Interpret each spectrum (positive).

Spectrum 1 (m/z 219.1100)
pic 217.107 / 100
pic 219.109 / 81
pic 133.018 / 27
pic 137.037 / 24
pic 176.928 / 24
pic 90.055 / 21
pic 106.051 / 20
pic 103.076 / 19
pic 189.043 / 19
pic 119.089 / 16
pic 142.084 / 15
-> Small ions: 106.051 C3H8NO3+, 103.076 C5H11O2+, 90.055 C3H8NO2+. No formula scored well. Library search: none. Retention time: 1.5 min.

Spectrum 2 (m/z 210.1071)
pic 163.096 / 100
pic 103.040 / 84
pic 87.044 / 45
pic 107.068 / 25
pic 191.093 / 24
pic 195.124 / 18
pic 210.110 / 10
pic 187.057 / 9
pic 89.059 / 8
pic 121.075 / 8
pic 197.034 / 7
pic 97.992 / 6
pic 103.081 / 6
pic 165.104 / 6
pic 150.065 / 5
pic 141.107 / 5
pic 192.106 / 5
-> No formula scored well. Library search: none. Retention time: 1.6 min.

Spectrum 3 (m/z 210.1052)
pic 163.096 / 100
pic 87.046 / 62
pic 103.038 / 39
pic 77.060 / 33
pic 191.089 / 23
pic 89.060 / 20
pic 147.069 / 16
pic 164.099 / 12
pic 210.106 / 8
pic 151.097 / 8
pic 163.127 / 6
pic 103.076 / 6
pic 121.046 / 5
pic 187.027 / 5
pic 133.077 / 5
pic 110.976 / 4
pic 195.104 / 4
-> No formula scored well. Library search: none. Retention time: 1.6 min.

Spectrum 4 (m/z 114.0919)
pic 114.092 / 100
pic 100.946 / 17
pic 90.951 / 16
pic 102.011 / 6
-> Ion formula probably C6H12NO+. Retention time: 1.9 min.

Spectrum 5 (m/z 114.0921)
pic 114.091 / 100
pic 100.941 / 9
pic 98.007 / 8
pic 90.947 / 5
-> Ion formula probably C6H12NO+. This scan alone may not settle the call. Retention time: 1.9 min.

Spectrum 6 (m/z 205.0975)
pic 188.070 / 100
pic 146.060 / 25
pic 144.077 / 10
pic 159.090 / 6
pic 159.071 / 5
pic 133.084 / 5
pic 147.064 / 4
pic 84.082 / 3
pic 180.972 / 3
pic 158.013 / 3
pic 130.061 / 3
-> Losses from the precursor: NH3 to 188.070. Likely Tryptophan, NC(Cc1c[nH]c2ccccc12)C(=O)O (C11H12N2O2, [M+H]+). Class: Indoles and derivatives. Retention time: 1.9 min.
Candidates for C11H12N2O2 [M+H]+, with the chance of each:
- Tryptophan, NC(Cc1c[nH]c2ccccc12)C(=O)O (0.82)
- none of these (0.18)

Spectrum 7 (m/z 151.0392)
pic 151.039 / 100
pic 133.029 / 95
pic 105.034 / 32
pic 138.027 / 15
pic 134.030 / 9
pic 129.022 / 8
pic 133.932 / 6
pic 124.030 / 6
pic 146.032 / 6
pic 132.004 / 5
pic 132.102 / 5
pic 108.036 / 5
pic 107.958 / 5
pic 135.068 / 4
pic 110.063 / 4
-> Losses from the precursor: H2O to 133.029, CH2O2 to 105.034. Likely formula C8H6O3 ([M+H]+, ion C8H7O3+). This scan alone may not settle the call. Retention time: 1.9 min.

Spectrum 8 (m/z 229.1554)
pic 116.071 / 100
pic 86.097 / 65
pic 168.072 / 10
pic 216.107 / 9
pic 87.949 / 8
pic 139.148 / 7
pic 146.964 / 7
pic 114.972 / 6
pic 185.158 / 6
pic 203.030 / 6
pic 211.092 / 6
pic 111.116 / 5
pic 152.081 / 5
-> Small ions: 139.148 C10H19+, 111.116 C8H15+, 86.097 C5H12N+. No formula scored well. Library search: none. Retention time: 2.0 min.

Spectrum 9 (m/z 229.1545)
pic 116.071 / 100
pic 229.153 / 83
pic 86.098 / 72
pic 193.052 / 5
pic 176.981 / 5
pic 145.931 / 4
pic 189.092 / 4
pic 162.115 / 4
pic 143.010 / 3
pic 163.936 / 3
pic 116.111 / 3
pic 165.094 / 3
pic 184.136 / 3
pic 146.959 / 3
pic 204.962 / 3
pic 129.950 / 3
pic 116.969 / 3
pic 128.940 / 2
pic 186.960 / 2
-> Likely formula C11H20N2O3 ([M+H]+, ion C11H21N2O3+). This scan alone may not settle the call. Retention time: 2.1 min.
Candidates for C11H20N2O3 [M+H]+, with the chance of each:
- H-Ile-Pro-OH, CCC(C)C(N)C(=O)N1CCCC1C(=O)O (0.17)
- Leucylproline, CC(C)CC(N)C(=O)N1CCCC1C(=O)O (0.13)
- none of these (0.70)

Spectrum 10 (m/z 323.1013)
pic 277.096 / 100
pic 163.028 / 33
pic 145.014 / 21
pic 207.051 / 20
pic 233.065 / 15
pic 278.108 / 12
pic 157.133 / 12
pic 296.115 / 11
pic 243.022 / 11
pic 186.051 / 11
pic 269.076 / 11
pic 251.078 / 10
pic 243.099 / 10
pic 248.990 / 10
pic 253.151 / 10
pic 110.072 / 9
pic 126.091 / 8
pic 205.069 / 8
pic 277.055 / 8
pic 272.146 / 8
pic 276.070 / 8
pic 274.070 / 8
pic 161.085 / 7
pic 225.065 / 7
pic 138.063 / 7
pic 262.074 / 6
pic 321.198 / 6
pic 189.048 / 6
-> Losses from the precursor: CH2O2 to 277.096. Ion formula probably C18H15N2O4+. This scan alone may not settle the call. Retention time: 2.1 min.

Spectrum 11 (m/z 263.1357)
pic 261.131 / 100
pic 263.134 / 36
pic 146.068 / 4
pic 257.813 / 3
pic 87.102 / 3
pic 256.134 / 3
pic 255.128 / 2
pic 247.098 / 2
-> Ion formula probably C12H20N2NaO3+. This ion alone may not settle the call. Retention time: 2.1 min.

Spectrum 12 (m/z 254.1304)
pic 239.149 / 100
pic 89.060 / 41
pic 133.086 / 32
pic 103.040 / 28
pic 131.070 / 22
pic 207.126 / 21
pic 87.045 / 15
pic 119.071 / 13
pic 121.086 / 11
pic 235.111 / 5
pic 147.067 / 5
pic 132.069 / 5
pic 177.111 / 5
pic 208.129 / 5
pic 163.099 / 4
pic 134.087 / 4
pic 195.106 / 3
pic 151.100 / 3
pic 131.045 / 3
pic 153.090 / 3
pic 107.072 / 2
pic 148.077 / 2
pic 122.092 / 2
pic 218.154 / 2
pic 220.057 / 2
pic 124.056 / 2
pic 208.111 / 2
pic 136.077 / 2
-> No formula scored well. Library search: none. Retention time: 2.1 min.

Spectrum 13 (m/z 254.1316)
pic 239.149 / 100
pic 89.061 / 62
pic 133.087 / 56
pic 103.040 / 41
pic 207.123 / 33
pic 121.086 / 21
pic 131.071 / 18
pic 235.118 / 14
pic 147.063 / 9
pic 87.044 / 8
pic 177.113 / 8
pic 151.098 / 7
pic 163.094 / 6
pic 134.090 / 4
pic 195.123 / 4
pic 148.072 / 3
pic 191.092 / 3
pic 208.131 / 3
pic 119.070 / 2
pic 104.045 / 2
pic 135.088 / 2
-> No formula scored well. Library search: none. Retention time: 2.2 min.

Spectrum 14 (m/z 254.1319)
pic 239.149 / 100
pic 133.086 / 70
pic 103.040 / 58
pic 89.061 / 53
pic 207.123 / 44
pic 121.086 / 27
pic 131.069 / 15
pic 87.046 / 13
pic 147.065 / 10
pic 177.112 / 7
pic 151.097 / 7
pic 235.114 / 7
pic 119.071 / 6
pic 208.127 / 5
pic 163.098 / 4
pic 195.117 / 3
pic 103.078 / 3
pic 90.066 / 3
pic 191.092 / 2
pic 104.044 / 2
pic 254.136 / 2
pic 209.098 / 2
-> No formula scored well. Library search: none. Retention time: 2.2 min.

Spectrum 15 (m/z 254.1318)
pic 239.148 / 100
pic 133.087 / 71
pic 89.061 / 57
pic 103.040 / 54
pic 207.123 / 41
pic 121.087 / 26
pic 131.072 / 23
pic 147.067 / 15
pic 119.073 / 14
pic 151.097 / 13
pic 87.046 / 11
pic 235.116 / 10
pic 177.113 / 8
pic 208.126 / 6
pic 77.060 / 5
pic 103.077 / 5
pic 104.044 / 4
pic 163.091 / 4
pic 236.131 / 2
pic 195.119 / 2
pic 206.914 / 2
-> No formula scored well. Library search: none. Retention time: 2.2 min.

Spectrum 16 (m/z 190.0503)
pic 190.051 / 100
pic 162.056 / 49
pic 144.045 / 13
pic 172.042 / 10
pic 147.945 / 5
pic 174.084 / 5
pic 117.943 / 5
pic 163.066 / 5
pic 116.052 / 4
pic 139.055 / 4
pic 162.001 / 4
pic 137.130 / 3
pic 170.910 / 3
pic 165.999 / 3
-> Losses from the precursor: CH2O2 to 144.045. The ion is C10H8NO3+. This scan alone may not settle the call. Retention time: 2.2 min.

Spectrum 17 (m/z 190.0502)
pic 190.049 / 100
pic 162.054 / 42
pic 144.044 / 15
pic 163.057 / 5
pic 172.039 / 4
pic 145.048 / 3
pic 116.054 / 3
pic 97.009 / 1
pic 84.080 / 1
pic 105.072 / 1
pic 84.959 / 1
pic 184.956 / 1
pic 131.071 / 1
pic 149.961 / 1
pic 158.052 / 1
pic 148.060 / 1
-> Losses from the precursor: CO to 162.054, CH2O2 to 144.044. Tentatively Kynurenic acid, O=C(O)c1cc(=O)c2ccccc2[nH]1 (C10H7NO3, [M+H]+). This scan alone may not settle the call. Retention time: 2.2 min.
Candidates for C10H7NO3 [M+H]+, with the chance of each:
- Kynurenic acid, O=C(O)c1cc(=O)c2ccccc2[nH]1 (0.54)
- 8-hydroxy-2-quinolinecarboxylic acid, O=C(O)c1ccc2cccc(O)c2n1 (0.10)
- none of these (0.36)

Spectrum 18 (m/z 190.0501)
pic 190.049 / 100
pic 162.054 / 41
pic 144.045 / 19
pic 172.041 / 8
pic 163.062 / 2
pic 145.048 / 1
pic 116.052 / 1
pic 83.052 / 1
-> Losses from the precursor: CO to 162.054, CH2O2 to 144.045. Likely formula C10H7NO3 ([M+H]+, ion C10H8NO3+). This scan alone may not settle the call. Retention time: 2.2 min.
Candidates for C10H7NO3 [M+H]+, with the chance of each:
- Kynurenic acid, O=C(O)c1cc(=O)c2ccccc2[nH]1 (0.28)
- 8-hydroxy-2-quinolinecarboxylic acid, O=C(O)c1ccc2cccc(O)c2n1 (0.08)
- none of these (0.64)

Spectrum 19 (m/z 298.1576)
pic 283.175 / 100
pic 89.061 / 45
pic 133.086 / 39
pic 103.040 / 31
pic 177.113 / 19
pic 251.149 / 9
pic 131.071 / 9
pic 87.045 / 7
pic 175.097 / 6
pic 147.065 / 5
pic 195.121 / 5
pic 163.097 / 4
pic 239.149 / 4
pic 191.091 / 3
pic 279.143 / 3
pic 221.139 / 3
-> Small ions: 87.045 C4H7O2+. No formula scored well. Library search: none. Retention time: 2.4 min.

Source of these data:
Sample origin: Homo sapiens
MS platform: maXis impact HD
Sample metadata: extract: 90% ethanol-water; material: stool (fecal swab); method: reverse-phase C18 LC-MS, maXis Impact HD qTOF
Title: American Gut Phase 1 - Metabolomics
Tags: human, stool, fecal, metabolome
MassIVE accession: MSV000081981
